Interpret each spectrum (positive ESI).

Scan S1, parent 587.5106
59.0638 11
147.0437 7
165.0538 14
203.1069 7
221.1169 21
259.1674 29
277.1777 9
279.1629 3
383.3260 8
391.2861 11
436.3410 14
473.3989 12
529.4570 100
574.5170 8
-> Best ion formula, uncertain: C37H67N2O3+. Another ion of the same compound would help confirm this. tR 506 s.

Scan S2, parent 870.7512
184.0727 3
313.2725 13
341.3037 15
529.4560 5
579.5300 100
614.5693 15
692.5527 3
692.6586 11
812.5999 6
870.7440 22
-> Best ion formula, uncertain: C55H100NO6+. A better scan would help confirm this. tR 507 s.

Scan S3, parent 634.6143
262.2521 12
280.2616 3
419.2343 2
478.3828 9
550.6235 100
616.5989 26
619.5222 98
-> Best ion formula, uncertain: C41H80NO3+. A better scan would help confirm this. tR 508 s.

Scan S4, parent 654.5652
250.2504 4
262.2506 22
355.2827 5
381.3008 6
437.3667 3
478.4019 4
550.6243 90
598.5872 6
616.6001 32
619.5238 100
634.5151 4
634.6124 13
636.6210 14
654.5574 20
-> Ion formula C39H76NO6+; adduct and structure open. A better scan would help confirm this. tR 508 s.

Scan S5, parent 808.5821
184.0724 9 C5H15NO4P+
361.2724 4 C23H37O3+
550.6263 15
580.5331 17
616.5995 7 C41H78NO2+ (loss of C5H5O6P)
619.5231 21 C39H72O3P+ (loss of C7H11NO5)
625.5132 5
634.6060 3
636.6238 7
654.5608 7 C39H77NO4P+ (loss of C7H6O4)
654.6348 12 C45H82O2+•
695.5536 10
749.5076 6 C43H74O8P+ (loss of C3H9N)
808.5811 100 precursor
-> A weak lead: PC 38:5, C46H82NO8P, [M+H]+. Confidence 0.56. tR 509 s.

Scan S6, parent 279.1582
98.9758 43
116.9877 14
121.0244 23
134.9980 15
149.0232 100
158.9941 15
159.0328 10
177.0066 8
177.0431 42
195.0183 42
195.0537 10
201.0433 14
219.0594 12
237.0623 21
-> C16H23O4+; most likely C16H22O4 as [M+H]+. No structure assigned. Some main peaks are unassigned, so the spectrum may be mixed. tR 510 s.

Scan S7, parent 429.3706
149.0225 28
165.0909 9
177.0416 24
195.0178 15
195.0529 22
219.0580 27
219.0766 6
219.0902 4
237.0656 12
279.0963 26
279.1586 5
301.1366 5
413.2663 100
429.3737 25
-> Best ion formula, uncertain: C29H49O2+. A better scan would help confirm this. Some main peaks are unassigned, so the spectrum may be mixed. tR 510 s.

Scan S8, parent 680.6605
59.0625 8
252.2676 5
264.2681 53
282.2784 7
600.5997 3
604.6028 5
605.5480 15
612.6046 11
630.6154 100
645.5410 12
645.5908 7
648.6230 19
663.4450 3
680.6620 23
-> Likely inorganic or metal-containing ion. A better scan would help confirm this. Confidence 0.74. tR 511 s.

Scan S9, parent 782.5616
184.0726 24
264.2680 16
282.2794 5 C18H36NO+
605.5494 13
612.6070 8 C40H79NNaO+ (loss of C2H3O7P)
630.6155 100 C40H81NNaO2+ (loss of C2HO6P)
645.5390 8
645.5943 9 C39H82O4P+ (loss of C3NNaO4)
648.6270 19
663.4485 6
680.5803 12
680.6650 31
706.6790 43
782.5658 93 precursor
-> C42H82NNaO8P+; most likely C42H82NO8P as [M+Na]+. No structure assigned. Another ion of the same compound would help confirm this. Confidence 0.75. tR 511 s.

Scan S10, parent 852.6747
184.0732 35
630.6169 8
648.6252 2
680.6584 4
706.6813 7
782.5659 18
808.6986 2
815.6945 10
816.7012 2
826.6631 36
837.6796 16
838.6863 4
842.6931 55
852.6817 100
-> Best ion formula, uncertain: C50H95NO7P+. A better scan would help confirm this. tR 512 s.

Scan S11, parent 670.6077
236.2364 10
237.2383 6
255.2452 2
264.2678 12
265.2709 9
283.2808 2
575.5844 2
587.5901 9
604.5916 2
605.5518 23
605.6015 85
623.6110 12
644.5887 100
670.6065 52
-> Ion formula C42H81NNaO3+; adduct and structure open. A better scan would help confirm this. tR 513 s.

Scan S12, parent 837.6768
184.0732 10
654.6129 7
778.6061 17 C44H86NNaO6P+ (loss of C3H9N)
797.6867 1
815.6969 18
837.6768 100 precursor
-> Best ion formula, uncertain: C47H95N2NaO6P+. Confidence 0.82. tR 514 s.

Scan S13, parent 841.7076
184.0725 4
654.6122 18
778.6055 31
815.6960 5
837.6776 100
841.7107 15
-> Best ion formula, uncertain: C49H98N2O6P+. Some main peaks are unassigned, so the spectrum may be mixed. tR 514 s.

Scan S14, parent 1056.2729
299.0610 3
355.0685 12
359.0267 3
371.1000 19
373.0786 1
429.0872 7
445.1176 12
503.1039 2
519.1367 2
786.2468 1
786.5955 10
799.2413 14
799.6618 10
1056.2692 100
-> Likely siloxane background ion. A better scan would help confirm this. Confidence 0.93. tR 517 s.

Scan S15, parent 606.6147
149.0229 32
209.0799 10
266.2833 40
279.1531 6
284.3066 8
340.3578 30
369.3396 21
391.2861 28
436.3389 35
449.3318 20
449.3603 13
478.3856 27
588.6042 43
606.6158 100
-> Best ion formula, uncertain: C40H80NO2+. Another ion of the same compound would help confirm this. tR 519 s.

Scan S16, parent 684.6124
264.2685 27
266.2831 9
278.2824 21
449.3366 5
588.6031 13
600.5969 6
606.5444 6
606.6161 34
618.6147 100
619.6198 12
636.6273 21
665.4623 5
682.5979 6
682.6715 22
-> Best ion formula, uncertain: C41H82NO6+. A better scan would help confirm this. tR 519 s.

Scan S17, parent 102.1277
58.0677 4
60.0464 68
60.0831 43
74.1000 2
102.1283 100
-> Best ion formula, uncertain: C6H16N+. tR 526 s.

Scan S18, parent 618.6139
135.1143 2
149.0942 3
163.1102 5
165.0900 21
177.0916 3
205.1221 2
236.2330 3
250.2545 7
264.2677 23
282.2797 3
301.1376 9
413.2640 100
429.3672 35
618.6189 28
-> Best ion formula, uncertain: C41H80NO2+. Some main peaks are unassigned, so the spectrum may be mixed. tR 526 s.

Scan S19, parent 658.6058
165.0905 3 C10H13O2+
250.2512 5
252.2673 2 C17H34N+
264.2671 9
282.2760 2
301.1354 2
413.2637 26
429.2342 2
429.3668 10
441.3842 2
469.4143 1
600.5950 1
618.6127 21
658.6057 100 precursor
-> Ion formula C41H81NNaO3+; adduct and structure open. Class: Sphingolipids. A better scan would help confirm this. Confidence 0.93. tR 527 s.

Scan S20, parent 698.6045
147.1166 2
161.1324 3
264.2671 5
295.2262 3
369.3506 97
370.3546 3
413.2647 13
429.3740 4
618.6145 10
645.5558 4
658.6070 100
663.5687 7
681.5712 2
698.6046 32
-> Ion formula C45H80NO4+; adduct and structure open. tR 527 s.

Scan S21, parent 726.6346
147.1156 2
161.1326 3
287.2705 2
369.3505 100 C27H45+
370.3518 3
371.3571 3
413.2643 7
429.3726 3
618.6154 7 C41H80NO2+ (loss of C6H4O2)
645.5555 3
658.6033 67
663.5670 8 C45H75O3+ (loss of C2H9NO)
698.6033 26 C45H80NO4+ (loss of C2H4)
726.6368 45 precursor
-> Best ion formula, uncertain: C47H84NO4+. Confidence 0.61. tR 527 s.

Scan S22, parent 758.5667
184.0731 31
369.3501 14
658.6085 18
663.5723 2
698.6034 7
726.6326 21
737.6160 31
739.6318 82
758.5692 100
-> Best ion formula, uncertain: C42H81NO8P+. Some main peaks are unassigned, so the spectrum may be mixed. tR 527 s.

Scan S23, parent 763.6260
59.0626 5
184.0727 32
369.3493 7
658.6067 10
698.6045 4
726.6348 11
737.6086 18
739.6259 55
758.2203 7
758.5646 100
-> Best ion formula, uncertain: C42H88N2O7P+. tR 527 s.

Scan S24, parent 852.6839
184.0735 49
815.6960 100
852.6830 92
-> Best ion formula, uncertain: C50H95NO7P+. A better scan would help confirm this. tR 528 s.

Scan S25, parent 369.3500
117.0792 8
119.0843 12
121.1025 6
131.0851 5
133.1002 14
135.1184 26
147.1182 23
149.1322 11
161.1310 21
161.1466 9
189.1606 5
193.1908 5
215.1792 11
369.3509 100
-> Ion formula C27H45+; adduct and structure open. A better scan would help confirm this. tR 531 s.

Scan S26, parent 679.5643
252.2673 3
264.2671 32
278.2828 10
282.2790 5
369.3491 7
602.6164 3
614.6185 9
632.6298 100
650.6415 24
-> Ion formula C45H75O4+; adduct and structure open. A better scan would help confirm this. Some main peaks are unassigned, so the spectrum may be mixed. tR 532 s.

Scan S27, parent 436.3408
149.0227 100 C8H5O3+
167.0341 11 C8H7O4+
191.0700 4 C11H11O3+
209.0789 3
279.1588 5 C16H23O4+ (loss of C10H23N)
391.2831 14 C24H39O4+ (loss of C2H7N)
436.3411 3 precursor
-> C26H46NO4+; most likely C26H42O4 as [M+NH4]+. No structure assigned. Class: Benzene and substituted derivatives. A better scan would help confirm this. Confidence 0.87. tR 533 s.

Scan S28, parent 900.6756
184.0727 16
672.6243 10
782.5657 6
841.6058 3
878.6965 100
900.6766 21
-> Best ion formula, uncertain: C52H96NNaO7P+. Another ion of the same compound would help confirm this. Some main peaks are unassigned, so the spectrum may be mixed. tR 535 s.

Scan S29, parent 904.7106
184.0720 13 C5H15NO4P+
577.5154 2
605.4737 3
631.4899 3
672.6228 8
782.5621 6
841.6025 6
878.6949 100 C52H97NO7P+ (loss of C2H2)
900.6754 43
904.7120 80 precursor
-> A weak lead: PC O-46:6, C54H98NO7P, [M+H]+. A better scan would help confirm this. Confidence 0.68. tR 535 s.

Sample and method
Run type: pooled QC
Study: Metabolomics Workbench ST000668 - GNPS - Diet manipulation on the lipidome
